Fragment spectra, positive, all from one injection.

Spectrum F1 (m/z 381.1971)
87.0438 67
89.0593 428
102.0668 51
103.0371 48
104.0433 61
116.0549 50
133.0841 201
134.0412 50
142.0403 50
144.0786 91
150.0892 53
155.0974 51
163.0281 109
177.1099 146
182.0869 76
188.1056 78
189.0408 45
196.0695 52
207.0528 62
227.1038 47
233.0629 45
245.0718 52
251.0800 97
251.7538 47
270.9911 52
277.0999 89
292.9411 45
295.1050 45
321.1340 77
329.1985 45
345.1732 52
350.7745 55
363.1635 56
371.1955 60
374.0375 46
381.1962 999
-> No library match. No formula scored well. By mass alone: 89.0593 C4H9O2+, 87.0438 C4H7O2+. Often a marker: 89.0593 (polyethylene glycol unit); isomers are possible. Retention time: 2.3 min.

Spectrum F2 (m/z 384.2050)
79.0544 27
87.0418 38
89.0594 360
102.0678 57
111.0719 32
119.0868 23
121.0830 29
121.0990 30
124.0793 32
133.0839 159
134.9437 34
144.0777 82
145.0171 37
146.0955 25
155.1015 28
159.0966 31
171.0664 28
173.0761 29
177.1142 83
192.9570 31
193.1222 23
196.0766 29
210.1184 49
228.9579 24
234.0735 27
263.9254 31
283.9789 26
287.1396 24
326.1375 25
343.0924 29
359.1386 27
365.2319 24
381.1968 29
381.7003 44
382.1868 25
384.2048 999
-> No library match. No formula scored well. By mass alone: 146.0955 C10H12N+, 89.0594 C4H9O2+, 79.0544 C6H7+. Often a marker: 89.0594 (polyethylene glycol unit); isomers are possible. Retention time: 2.3 min.

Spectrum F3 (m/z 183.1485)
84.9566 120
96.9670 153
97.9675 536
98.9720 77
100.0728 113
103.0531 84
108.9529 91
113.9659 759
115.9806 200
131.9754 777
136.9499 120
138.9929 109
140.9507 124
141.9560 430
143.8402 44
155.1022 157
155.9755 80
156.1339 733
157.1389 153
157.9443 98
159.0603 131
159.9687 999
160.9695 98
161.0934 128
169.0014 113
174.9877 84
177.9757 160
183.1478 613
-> Reads as inorganic or metal-containing ion. A better scan would help confirm this. Retention time: 2.4 min.

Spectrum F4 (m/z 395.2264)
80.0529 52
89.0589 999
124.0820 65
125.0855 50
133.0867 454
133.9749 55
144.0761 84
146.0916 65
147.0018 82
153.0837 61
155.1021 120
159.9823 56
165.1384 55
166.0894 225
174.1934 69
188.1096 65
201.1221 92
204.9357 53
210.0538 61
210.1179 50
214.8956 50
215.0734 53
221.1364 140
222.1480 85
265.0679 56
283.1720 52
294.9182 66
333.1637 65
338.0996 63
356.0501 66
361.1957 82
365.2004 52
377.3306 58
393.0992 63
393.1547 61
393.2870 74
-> Best ion formula, uncertain: C18H35O9+. A better scan would help confirm this. Retention time: 2.4 min.
Peak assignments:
89.0589 C4H9O2+

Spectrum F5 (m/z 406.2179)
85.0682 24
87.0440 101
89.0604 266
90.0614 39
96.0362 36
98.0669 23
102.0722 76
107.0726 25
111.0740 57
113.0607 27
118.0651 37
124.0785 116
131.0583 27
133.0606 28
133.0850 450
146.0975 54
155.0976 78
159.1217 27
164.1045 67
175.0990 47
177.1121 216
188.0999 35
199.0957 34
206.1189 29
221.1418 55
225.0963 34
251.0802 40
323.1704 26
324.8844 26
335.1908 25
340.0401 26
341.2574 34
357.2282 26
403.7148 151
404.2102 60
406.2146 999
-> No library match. No formula scored well. By mass alone: 118.0651 C8H8N+, 89.0604 C4H9O2+, 87.0440 C4H7O2+. Often a marker: 89.0604 (polyethylene glycol unit); isomers are possible. Retention time: 2.4 min.

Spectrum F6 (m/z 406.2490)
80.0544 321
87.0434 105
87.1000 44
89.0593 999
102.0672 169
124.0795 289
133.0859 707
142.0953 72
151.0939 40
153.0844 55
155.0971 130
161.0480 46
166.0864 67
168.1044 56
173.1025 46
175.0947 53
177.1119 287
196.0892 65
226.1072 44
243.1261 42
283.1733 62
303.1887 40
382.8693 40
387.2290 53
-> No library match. No formula scored well. By mass alone: 133.0859 C6H13O3+, 89.0593 C4H9O2+, 87.0434 C4H7O2+. Often a marker: 133.0859 (polyethylene glycol unit), 89.0593 (polyethylene glycol unit); isomers are possible. Retention time: 2.4 min.

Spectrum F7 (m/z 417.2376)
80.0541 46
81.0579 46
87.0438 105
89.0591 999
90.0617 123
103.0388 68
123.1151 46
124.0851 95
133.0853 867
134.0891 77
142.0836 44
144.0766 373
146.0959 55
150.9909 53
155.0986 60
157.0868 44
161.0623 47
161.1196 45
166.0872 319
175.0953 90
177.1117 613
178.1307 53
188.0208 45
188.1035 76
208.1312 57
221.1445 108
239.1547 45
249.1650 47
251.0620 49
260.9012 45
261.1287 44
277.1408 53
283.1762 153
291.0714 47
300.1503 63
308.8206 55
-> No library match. No formula scored well. By mass alone: 146.0959 C10H12N+, 103.0388 C4H7O3+, 89.0591 C4H9O2+, 87.0438 C4H7O2+. Often a marker: 89.0591 (polyethylene glycol unit); isomers are possible. Retention time: 2.4 min.

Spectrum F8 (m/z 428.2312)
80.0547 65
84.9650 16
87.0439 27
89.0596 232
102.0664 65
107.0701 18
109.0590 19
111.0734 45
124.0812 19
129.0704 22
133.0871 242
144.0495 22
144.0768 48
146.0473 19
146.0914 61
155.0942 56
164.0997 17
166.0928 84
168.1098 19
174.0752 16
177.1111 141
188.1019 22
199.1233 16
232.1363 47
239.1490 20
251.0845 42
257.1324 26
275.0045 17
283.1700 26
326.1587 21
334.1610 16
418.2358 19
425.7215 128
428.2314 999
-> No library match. No formula scored well. By mass alone: 146.0914 C5H12N3O2+, 129.0704 C10H9+, 107.0701 C4H11O3+, 89.0596 C4H9O2+, 87.0439 C4H7O2+. Often a marker: 89.0596 (polyethylene glycol unit); isomers are possible. Retention time: 2.4 min.

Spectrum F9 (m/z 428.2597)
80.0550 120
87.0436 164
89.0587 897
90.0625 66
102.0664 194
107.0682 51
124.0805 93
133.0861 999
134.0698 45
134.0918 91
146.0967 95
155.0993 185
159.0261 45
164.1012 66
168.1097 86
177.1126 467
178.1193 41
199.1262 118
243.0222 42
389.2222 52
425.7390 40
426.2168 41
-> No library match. No formula scored well. By mass alone: 146.0967 C10H12N+, 133.0861 C6H13O3+, 89.0587 C4H9O2+, 87.0436 C4H7O2+. Often a marker: 133.0861 (polyethylene glycol unit), 89.0587 (polyethylene glycol unit); isomers are possible. Retention time: 2.4 min.

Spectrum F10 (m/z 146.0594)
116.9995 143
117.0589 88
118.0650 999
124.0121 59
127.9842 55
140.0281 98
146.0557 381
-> Best ion formula, uncertain: C9H8NO+. Retention time: 2.4 min.
Peak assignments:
118.0650 C8H8N+

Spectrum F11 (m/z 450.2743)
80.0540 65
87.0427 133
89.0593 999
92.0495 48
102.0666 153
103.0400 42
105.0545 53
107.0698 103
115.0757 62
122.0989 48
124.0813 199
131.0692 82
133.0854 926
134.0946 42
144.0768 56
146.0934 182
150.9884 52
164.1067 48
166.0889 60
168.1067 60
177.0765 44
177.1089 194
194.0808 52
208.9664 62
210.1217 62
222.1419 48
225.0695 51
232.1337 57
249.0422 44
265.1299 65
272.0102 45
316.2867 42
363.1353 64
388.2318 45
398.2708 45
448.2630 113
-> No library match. No formula scored well. By mass alone: 115.0757 C6H11O2+, 107.0698 C4H11O3+, 105.0545 C4H9O3+, 89.0593 C4H9O2+. Often a marker: 89.0593 (polyethylene glycol unit); isomers are possible. Retention time: 2.5 min.

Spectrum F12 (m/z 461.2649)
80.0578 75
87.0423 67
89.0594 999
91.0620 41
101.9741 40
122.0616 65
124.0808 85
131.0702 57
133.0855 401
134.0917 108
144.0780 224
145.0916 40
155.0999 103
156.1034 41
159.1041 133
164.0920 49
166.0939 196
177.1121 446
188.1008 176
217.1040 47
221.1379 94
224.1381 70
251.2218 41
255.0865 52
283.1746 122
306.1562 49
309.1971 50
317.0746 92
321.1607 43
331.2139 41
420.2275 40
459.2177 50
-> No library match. No formula scored well. By mass alone: 131.0702 C6H11O3+, 89.0594 C4H9O2+. Often a marker: 89.0594 (polyethylene glycol unit); isomers are possible. Retention time: 2.5 min.

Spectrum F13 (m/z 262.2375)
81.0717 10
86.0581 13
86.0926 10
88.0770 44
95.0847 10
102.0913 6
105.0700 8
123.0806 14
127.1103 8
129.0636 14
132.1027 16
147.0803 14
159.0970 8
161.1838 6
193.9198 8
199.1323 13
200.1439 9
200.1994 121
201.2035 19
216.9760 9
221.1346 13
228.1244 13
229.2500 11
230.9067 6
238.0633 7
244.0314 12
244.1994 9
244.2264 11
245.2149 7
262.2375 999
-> Best ion formula, uncertain: C14H32NO3+. Retention time: 2.5 min.

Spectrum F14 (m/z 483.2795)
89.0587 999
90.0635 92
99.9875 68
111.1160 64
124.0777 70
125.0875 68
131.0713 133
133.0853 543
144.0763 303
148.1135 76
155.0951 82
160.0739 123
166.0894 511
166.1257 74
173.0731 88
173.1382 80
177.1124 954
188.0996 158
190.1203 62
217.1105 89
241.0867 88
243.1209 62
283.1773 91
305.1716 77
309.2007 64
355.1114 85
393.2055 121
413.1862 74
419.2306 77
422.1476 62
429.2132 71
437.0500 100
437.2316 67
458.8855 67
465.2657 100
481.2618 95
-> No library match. No formula scored well. By mass alone: 144.0763 C5H10N3O2+, 111.1160 C8H15+, 89.0587 C4H9O2+. Often a marker: 89.0587 (polyethylene glycol unit); isomers are possible. Retention time: 2.5 min.

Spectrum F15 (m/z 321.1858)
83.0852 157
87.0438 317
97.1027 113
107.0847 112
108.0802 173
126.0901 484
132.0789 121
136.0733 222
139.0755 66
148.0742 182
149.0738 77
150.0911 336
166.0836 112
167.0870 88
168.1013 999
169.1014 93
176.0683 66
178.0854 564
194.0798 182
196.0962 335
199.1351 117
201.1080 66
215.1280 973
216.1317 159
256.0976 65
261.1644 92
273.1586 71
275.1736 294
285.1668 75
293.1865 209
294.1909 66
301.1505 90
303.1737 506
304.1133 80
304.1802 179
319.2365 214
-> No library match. No formula scored well. Losses from the precursor: H2O to 303.1737. By mass alone: 169.1014 C13H13+, 108.0802 C7H10N+, 107.0847 C8H11+, 87.0438 C4H7O2+, 83.0852 C6H11+. Retention time: 2.6 min.

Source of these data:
Organism: Homo sapiens
Instrument: maXis
Extract: 90% ethanol-water
Material: feces (swab extract)
Dataset: AMG Veg 500 09222016
MassIVE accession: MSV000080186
